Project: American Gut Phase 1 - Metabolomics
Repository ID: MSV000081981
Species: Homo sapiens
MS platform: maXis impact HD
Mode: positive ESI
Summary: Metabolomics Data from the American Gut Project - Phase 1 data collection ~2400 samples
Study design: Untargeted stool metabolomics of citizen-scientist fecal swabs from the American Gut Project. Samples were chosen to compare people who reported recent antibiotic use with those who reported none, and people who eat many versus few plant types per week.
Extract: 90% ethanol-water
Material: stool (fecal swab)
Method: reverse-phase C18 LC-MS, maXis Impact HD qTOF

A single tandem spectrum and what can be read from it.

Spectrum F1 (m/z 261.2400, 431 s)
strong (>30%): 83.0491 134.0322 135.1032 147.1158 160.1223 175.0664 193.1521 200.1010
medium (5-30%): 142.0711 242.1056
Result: Unassigned.
